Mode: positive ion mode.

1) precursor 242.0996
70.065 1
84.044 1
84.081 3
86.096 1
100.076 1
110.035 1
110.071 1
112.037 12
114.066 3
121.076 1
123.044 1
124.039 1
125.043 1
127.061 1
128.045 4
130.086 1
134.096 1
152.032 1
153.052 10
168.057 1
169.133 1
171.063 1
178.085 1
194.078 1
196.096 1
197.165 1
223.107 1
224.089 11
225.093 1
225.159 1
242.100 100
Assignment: [M+Na]+ of C9H17NO5; probably pantothenic acid, CC(C)(CO)C(O)C(=O)NCCC(=O)O or a near isomer. RT = 0.5 min.
Structure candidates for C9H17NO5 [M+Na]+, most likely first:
- pantothenic acid, CC(C)(CO)C(O)C(=O)NCCC(=O)O: 0.41
- other: 0.59
Peaks:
- 70.065 C4H8N+
- 84.044 C4H6NO+
- 84.081 C5H10N+
- 86.096 C5H12N+
- 100.076 C5H10NO+
- 112.037 C3H7NNaO2+
- 123.044 C7H7O2+
- 124.039 C6H6NO2+
- 130.086 C6H12NO2+
- 152.032 C5H7NNaO3+ (C4H10O2 lost)
- 153.052 C6H10NaO3+ (C3H7NO2 lost)
- 171.063 C6H12NaO4+ (C3H5NO lost)
- 194.078 C8H13NNaO3+ (CH4O2 lost)
- 224.089 C9H15NNaO4+ (H2O lost)
- 242.100 C9H17NNaO5+ (precursor)

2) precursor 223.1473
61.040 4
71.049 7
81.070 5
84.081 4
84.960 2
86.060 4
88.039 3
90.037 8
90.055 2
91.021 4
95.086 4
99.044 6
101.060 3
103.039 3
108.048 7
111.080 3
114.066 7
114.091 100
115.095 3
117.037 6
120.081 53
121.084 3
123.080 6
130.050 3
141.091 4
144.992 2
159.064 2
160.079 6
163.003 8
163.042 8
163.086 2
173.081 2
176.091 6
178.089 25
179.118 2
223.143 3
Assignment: Precursor loses C2H7N to 178.089. Formula candidates: C9H23N2O2S+, score 0.25. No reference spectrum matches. RT = 0.5 min

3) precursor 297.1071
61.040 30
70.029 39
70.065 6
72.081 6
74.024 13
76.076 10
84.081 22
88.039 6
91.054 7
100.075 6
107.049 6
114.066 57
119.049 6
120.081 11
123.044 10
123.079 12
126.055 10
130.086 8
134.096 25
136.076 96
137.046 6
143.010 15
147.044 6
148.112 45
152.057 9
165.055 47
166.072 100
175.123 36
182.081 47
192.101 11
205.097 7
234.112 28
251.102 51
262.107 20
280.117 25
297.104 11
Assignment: Ion formula probably C13H17N2O6+. RT = 0.5 min.
Structure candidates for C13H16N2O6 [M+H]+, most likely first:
- Aspartyltyrosine, NC(CC(=O)O)C(=O)NC(Cc1ccc(O)cc1)C(=O)O: 0.38
- NC(CC(=O)NC(Cc1ccc(O)cc1)C(=O)O)C(=O)O: 0.06
- other: 0.56
Peaks:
- 70.029 C3H4NO+
- 70.065 C4H8N+
- 72.081 C4H10N+
- 74.024 C2H4NO2+
- 76.076 C3H10NO+
- 84.081 C5H10N+
- 88.039 C3H6NO2+
- 91.054 C7H7+
- 100.075 C5H10NO+
- 107.049 C7H7O+
- 119.049 C8H7O+
- 120.081 C8H10N+
- 123.044 C7H7O2+
- 123.079 C8H11O+
- 126.055 C6H8NO2+
- 130.086 C6H12NO2+
- 134.096 C9H12N+
- 136.076 C8H10NO+
- 147.044 C9H7O2+
- 148.112 C10H14N+
- 165.055 C9H9O3+
- 175.123 C11H15N2+
- 182.081 C9H12NO3+
- 192.101 C11H14NO2+
- 205.097 C11H13N2O2+ (C2H4O4 lost)
- 251.102 C12H15N2O4+ (CH2O2 lost)

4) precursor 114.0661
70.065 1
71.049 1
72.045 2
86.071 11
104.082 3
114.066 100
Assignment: Likely Creatinine, CN1CC(=O)NC1=N (C4H7N3O, [M+H]+). RT = 0.6 min.
Structure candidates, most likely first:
- Creatinine, CN1CC(=O)NC1=N as [M+H]+: 0.71
- Creatine, CN(CC(=O)O)C(=N)N as [M+H-H2O]+: 0.05
- other: 0.24
Peaks:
- 72.045 C3H6NO+ (CH2N2 lost)
- 86.071 C3H8N3+ (CO lost)
- 114.066 C4H8N3O+ (precursor)

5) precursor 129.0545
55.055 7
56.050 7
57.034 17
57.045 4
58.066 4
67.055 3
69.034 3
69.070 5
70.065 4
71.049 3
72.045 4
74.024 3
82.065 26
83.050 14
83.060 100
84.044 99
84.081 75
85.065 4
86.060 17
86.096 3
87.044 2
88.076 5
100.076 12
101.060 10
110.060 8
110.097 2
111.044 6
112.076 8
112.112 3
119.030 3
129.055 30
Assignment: Precursor loses CO to 101.060, CH2O2 to 83.050. By mass alone: 111.044 C6H7O2+, 101.060 C5H9O2+, 84.044 C4H6NO+, 83.060 C4H7N2+, 83.050 C5H7O+, 57.034 C3H5O+, 56.050 C3H6N+, 55.055 C4H7+. No confident formula. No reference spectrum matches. RT = 0.6 min

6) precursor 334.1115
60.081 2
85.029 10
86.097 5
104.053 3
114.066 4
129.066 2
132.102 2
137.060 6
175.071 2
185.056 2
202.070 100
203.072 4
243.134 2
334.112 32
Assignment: Likely formula C12H17N5O5 ([M+Na]+, ion C12H17N5NaO5+). RT = 0.6 min.
Structure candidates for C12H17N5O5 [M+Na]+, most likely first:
- N2,N2-Dimethylguanosine, CN(C)c1nc2c(ncn2C2OC(CO)C(O)C2O)c(=O)[nH]1: 0.23
- other: 0.77
Peaks:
- 85.029 C4H5O2+
- 86.097 C5H12N+
- 114.066 C4H8N3O+
- 137.060 C8H9O2+
- 202.070 C7H9N5NaO+
- 334.112 C12H17N5NaO5+ (precursor)

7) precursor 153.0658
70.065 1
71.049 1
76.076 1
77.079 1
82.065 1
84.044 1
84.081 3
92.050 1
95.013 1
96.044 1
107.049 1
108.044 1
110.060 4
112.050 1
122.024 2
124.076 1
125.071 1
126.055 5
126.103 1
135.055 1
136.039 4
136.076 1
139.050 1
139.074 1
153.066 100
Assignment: Likely N1-Methyl-2-pyridone-5-carboxamide, Cn1cc(C(N)=O)ccc1=O (C7H8N2O2, [M+H]+). Likely class: Pyridines and derivatives. RT = 0.6 min.
Structure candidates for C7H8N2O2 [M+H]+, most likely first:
- N1-Methyl-2-pyridone-5-carboxamide, Cn1cc(C(N)=O)ccc1=O: 0.75
- other: 0.25
Peaks:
- 70.065 C4H8N+ (C3HNO2 lost)
- 71.049 C4H7O+ (C3H2N2O lost)
- 82.065 C5H8N+ (C2HNO2 lost)
- 84.044 C4H6NO+ (C3H3NO lost)
- 92.050 C6H6N+ (CH3NO2 lost)
- 95.013 C5H3O2+ (C2H6N2 lost)
- 96.044 C5H6NO+ (C2H3NO lost)
- 108.044 C6H6NO+ (CH3NO lost)
- 110.060 C6H8NO+ (HNCO lost)
- 122.024 C6H4NO2+ (CH5N lost)
- 125.071 C6H9N2O+ (CO lost)
- 126.055 C6H8NO2+ (HCN lost)
- 135.055 C7H7N2O+ (H2O lost)
- 136.039 C7H6NO2+ (NH3 lost)
- 139.050 C6H7N2O2+ (CH2 lost)
- 153.066 C7H9N2O2+ (precursor)

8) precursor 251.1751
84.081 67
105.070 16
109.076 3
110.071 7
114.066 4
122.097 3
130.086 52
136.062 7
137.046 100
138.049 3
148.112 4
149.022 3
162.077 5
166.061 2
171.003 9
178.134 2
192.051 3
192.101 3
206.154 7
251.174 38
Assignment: Likely formula C14H22N2O2 ([M+H]+, ion C14H23N2O2+). Likely class: Carboxylic acids and derivatives. RT = 0.6 min.
Structure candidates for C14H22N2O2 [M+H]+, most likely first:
- NC(CCCCNCCc1ccccc1)C(=O)O: 0.21
- 6-amino-2-(2-phenylethylamino)hexanoic acid, NCCCCC(NCCc1ccccc1)C(=O)O: 0.19
- other: 0.60
Peaks:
- 84.081 C5H10N+
- 105.070 C8H9+
- 130.086 C6H12NO2+
- 148.112 C10H14N+
- 206.154 C13H20NO+ (CH3NO lost)
- 251.174 C14H23N2O2+ (precursor)

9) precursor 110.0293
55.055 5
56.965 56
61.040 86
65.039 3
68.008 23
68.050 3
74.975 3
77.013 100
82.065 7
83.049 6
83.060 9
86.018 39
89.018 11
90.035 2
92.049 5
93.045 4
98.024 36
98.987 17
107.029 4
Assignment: No confident formula. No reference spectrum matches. RT = 0.6 min

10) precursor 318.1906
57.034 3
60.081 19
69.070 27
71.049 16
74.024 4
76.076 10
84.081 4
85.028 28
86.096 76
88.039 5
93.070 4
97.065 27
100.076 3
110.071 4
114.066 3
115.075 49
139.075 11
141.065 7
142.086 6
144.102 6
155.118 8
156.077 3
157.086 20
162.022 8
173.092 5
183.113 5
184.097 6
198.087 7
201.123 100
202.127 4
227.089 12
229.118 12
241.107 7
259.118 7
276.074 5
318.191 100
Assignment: Likely formula C15H27NO6 ([M+H]+, ion C15H28NO6+). RT = 0.6 min.
Peaks:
- 60.081 C3H10N+
- 69.070 C5H9+
- 71.049 C4H7O+
- 76.076 C3H10NO+
- 84.081 C5H10N+
- 85.028 C4H5O2+
- 86.096 C5H12N+
- 88.039 C3H6NO2+
- 93.070 C7H9+
- 97.065 C6H9O+
- 115.075 C6H11O2+
- 139.075 C8H11O2+
- 142.086 C7H12NO2+
- 144.102 C7H14NO2+
- 157.086 C8H13O3+
- 184.097 C9H14NO3+
- 241.107 C12H17O5+ (C3H11NO lost)
- 259.118 C12H19O6+ (C3H9N lost)
- 318.191 C15H28NO6+ (precursor)

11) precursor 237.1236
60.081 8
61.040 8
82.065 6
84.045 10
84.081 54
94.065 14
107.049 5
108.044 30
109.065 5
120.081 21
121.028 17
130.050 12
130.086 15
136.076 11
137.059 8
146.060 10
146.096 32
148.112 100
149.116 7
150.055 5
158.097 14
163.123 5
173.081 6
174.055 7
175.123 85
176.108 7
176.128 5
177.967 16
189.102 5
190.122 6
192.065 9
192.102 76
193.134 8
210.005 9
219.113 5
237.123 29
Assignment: Ion formula C12H17N2O3+; adduct and structure open. RT = 0.6 min.
Structure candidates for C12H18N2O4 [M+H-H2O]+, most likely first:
- pyrraline, NC(CCCCn1c(C=O)ccc1CO)C(=O)O: 0.25
- other: 0.75
Peaks:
- 60.081 C3H10N+
- 82.065 C5H8N+
- 84.045 C4H6NO+
- 84.081 C5H10N+
- 94.065 C6H8N+
- 107.049 C7H7O+
- 108.044 C6H6NO+
- 109.065 C7H9O+
- 120.081 C8H10N+
- 121.028 C7H5O2+
- 130.050 C5H8NO3+
- 130.086 C6H12NO2+
- 136.076 C8H10NO+
- 137.059 C8H9O2+
- 146.060 C9H8NO+ (C3H9NO2 lost)
- 146.096 C10H12N+ (C2H5NO3 lost)
- 148.112 C10H14N+ (C2H3NO3 lost)
- 150.055 C8H8NO2+ (C4H9NO lost)
- 158.097 C11H12N+ (CH5NO3 lost)
- 163.123 C10H15N2+ (C2H2O3 lost)
- 174.055 C10H8NO2+ (C2H9NO lost)
- 175.123 C11H15N2+ (CH2O3 lost)
- 176.108 C11H14NO+ (CH3NO2 lost)
- 189.102 C11H13N2O+ (CH4O2 lost)
- 192.065 C10H10NO3+ (C2H7N lost)
- 192.102 C11H14NO2+ (CH3NO lost)
- 193.134 C11H17N2O+ (CO2 lost)
- 219.113 C12H15N2O2+ (H2O lost)
- 237.123 C12H17N2O3+ (precursor)

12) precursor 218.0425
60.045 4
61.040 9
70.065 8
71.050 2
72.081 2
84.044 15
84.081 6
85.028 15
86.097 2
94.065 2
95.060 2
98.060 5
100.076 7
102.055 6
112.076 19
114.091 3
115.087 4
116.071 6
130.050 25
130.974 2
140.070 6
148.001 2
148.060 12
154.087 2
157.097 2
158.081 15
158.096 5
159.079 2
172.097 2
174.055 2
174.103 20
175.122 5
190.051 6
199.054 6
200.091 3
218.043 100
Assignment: By mass alone: 130.050 C5H8NO3+, 98.060 C5H8NO+, 94.065 C6H8N+, 85.028 C4H5O2+, 84.044 C4H6NO+, 71.050 C4H7O+, 60.045 C2H6NO+. No confident formula. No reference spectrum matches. RT = 0.6 min

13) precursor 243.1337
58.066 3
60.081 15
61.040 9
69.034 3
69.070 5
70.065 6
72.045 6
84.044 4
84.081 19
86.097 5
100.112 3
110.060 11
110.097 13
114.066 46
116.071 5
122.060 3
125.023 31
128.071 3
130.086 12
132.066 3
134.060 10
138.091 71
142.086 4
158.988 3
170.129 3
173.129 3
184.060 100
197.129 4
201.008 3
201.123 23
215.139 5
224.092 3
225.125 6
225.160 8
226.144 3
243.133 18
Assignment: Likely formula C11H18N2O4 ([M+H]+, ion C11H19N2O4+). Likely class: Carboxylic acids and derivatives. RT = 0.6 min.
Structure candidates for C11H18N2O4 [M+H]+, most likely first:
- Naepl, CC(=O)NC(CCCCNC=CC=O)C(=O)O: 0.43
- other: 0.57
Peaks:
- 60.081 C3H10N+
- 69.070 C5H9+
- 70.065 C4H8N+
- 72.045 C3H6NO+
- 84.081 C5H10N+
- 86.097 C5H12N+
- 110.060 C6H8NO+
- 110.097 C7H12N+
- 125.023 C6H5O3+
- 130.086 C6H12NO2+
- 134.060 C8H8NO+
- 138.091 C8H12NO+
- 184.060 C8H10NO4+ (C3H9N lost)
- 197.129 C10H17N2O2+ (CH2O2 lost)
- 201.123 C9H17N2O3+ (C2H2O lost)
- 215.139 C10H19N2O3+ (CO lost)
- 243.133 C11H19N2O4+ (precursor)

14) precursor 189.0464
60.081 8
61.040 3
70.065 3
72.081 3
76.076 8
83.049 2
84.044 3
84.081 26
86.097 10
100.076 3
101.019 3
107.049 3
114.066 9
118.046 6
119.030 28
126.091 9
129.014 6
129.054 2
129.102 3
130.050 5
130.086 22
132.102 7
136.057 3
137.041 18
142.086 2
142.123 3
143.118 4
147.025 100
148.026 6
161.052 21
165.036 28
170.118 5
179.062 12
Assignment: Precursor loses CO to 161.052. No confident formula. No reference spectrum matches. RT = 0.6 min

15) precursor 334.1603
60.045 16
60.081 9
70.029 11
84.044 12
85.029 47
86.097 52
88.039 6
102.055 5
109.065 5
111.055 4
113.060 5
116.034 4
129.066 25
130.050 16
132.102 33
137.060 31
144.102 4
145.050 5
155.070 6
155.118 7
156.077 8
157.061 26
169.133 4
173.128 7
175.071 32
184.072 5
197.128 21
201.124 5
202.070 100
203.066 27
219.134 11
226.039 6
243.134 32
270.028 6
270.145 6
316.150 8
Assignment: Likely formula C13H23N3O7 ([M+H]+, ion C13H24N3O7+). RT = 0.6 min.
Peaks:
- 60.045 C2H6NO+
- 60.081 C3H10N+
- 70.029 C3H4NO+
- 84.044 C4H6NO+
- 85.029 C4H5O2+
- 86.097 C5H12N+
- 88.039 C3H6NO2+
- 102.055 C4H8NO2+
- 109.065 C7H9O+
- 111.055 C5H7N2O+
- 113.060 C6H9O2+
- 116.034 C4H6NO3+
- 129.066 C5H9N2O2+
- 130.050 C5H8NO3+
- 132.102 C6H14NO2+
- 137.060 C8H9O2+
- 144.102 C7H14NO2+
- 145.050 C6H9O4+
- 155.070 C8H11O3+
- 155.118 C8H15N2O+
- 156.077 C6H10N3O2+
- 157.061 C6H9N2O3+
- 169.133 C9H17N2O+
- 173.128 C8H17N2O2+
- 175.071 C6H11N2O4+
- 184.072 C7H10N3O3+
- 197.128 C10H17N2O2+
- 201.124 C9H17N2O3+
- 203.066 C7H11N2O5+
- 219.134 C9H19N2O4+
- 243.134 C11H19N2O4+ (C2H5NO3 lost)
- 270.145 C12H20N3O4+ (CH2O2 + H2O lost)
- 316.150 C13H22N3O6+ (H2O lost)

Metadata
Species: Homo sapiens
MS platform: Q Exactive
Study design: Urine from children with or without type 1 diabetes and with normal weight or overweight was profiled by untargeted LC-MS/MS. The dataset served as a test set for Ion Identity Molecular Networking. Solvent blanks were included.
Material: urine
Method: C18 RP-UHPLC, positive mode, Q Exactive
Study: IIN - Seed Urine Data
Tags: Urine, Diabetes, Human
Repository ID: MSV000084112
